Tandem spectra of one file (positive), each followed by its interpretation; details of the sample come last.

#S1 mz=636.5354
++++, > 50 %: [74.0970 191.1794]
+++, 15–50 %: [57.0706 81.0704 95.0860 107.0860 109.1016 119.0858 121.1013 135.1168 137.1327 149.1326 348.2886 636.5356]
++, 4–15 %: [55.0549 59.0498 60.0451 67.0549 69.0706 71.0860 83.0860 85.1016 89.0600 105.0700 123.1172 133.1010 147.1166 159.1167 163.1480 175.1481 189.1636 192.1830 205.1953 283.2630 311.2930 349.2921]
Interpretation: By mass alone: 109.1016 C8H13+, 95.0860 C7H11+, 81.0704 C6H9+. RT 12.9 min.

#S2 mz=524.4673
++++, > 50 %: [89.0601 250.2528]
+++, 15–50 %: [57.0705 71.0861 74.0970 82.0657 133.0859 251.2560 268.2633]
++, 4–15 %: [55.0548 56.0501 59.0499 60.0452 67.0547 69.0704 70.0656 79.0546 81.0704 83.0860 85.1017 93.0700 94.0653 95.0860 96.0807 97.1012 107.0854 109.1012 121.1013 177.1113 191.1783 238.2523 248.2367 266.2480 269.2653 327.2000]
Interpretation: Assigned ions: 268.2633 C17H34NO+, 250.2528 C17H32N+, 82.0657 C5H8N+, 74.0970 C4H12N+. Probably Cer 32:2;O3, C32H61NO4, as [M+H]+. RT 12.9 min.

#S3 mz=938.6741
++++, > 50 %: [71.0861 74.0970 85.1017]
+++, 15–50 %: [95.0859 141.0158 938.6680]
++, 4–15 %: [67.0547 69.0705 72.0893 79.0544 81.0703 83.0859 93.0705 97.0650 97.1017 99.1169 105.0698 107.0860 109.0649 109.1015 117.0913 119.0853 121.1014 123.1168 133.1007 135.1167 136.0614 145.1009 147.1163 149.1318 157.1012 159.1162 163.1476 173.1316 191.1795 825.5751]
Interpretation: By mass alone: 95.0859 C7H11+, 85.1017 C6H13+, 81.0703 C6H9+. RT 12.9 min.

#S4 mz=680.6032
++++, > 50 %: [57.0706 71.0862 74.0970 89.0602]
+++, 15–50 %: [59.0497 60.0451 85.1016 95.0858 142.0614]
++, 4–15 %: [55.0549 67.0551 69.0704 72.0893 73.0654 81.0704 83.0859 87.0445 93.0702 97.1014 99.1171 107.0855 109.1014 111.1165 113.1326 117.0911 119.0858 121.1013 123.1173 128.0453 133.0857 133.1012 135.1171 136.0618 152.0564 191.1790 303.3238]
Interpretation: By mass alone: 142.0614 C5H8N3O2+, 89.0602 C4H9O2+, 85.1016 C6H13+. RT 12.9 min.

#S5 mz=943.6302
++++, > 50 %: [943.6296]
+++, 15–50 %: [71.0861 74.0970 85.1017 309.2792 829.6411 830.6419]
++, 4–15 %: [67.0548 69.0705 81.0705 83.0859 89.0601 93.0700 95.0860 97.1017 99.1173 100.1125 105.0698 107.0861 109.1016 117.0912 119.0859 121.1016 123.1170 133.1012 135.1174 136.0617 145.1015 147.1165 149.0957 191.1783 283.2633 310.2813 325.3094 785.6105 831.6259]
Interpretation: By mass alone: 100.1125 C6H14N+, 95.0860 C7H11+, 85.1017 C6H13+. RT 12.9 min.

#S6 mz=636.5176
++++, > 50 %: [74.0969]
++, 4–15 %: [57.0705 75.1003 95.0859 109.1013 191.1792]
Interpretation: Tentative composition C36H71NNaO6+. This ion alone may not settle the call. RT 12.9 min.

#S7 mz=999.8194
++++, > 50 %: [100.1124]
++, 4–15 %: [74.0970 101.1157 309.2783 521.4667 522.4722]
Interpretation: By mass alone: 100.1124 C6H14N+, 74.0970 C4H12N+. RT 12.9 min.

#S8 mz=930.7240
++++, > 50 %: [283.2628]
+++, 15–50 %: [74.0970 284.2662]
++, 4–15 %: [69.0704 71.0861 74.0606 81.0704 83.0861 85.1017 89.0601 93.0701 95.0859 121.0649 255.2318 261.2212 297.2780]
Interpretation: By mass alone: 95.0859 C7H11+, 85.1017 C6H13+, 74.0970 C4H12N+. RT 13.0 min.

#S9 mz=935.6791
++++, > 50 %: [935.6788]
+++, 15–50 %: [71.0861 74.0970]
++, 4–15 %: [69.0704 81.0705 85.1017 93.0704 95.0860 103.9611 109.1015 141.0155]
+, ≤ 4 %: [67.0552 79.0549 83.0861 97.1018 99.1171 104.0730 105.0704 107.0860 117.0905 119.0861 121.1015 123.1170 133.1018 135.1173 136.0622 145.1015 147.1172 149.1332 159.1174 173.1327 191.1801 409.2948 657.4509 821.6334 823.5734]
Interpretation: By mass alone: 95.0860 C7H11+, 85.1017 C6H13+, 74.0970 C4H12N+. RT 13.0 min.

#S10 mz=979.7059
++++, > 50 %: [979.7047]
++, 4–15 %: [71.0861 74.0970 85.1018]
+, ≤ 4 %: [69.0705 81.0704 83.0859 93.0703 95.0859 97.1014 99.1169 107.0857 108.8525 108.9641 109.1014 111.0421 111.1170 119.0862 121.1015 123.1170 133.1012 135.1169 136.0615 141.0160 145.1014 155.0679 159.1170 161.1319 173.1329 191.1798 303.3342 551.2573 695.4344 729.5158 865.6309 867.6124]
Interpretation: By mass alone: 95.0859 C7H11+, 85.1018 C6H13+, 81.0704 C6H9+. RT 13.0 min.

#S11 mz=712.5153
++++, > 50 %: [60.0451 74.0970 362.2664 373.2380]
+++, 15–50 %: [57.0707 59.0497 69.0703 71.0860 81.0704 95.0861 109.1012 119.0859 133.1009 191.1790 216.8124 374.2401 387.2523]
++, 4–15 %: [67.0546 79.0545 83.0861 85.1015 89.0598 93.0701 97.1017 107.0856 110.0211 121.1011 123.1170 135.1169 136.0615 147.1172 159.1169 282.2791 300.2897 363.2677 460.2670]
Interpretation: By mass alone: 109.1012 C8H13+, 95.0861 C7H11+, 81.0704 C6H9+. RT 13.0 min.

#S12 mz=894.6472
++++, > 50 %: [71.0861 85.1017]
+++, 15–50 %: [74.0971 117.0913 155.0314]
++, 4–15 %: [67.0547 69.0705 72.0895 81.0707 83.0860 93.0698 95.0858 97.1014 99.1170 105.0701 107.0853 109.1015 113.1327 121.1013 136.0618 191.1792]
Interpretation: By mass alone: 117.0913 C6H13O2+, 95.0858 C7H11+, 85.1017 C6H13+. RT 13.0 min.

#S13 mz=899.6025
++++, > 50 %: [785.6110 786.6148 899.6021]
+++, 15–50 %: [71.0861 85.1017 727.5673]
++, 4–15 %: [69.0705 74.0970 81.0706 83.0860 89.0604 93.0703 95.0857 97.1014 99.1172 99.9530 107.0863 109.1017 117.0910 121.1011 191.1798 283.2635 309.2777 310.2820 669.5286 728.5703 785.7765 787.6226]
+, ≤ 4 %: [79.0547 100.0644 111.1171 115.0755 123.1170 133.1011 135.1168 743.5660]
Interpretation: By mass alone: 117.0910 C6H13O2+, 95.0857 C7H11+, 85.1017 C6H13+. RT 13.0 min.

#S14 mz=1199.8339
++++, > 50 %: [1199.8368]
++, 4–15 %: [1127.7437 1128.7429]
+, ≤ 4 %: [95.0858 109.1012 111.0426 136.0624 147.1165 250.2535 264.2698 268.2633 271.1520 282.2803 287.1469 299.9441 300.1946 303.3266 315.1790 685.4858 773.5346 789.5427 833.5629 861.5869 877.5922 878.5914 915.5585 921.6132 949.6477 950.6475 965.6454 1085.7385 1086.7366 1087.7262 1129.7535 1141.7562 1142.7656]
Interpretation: By mass alone: 109.1012 C8H13+, 95.0858 C7H11+. RT 13.0 min.

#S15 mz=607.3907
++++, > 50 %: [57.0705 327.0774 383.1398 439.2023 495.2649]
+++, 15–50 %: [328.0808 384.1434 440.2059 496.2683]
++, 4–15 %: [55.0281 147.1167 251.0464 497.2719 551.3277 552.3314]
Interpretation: Fragment formulas: 551.3277 C34H48O4P+, 251.0464 C12H12O4P+, 57.0705 C4H9+. C38H56O4P+; most likely C38H55O4P as [M+H]+. No structure assigned. RT 13.1 min.

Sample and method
Source given for the study: environmental samples
Mass spectrometer: Q Exactive HF
Preparation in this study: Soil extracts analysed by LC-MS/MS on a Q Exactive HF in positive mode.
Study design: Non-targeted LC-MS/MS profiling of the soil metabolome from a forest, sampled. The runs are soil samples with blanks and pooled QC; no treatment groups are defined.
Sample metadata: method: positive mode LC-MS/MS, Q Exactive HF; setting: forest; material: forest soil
Data set: Tuebingen Forest Soil Meta-Metabolome
Keywords: Soil, Meta-Metabolome
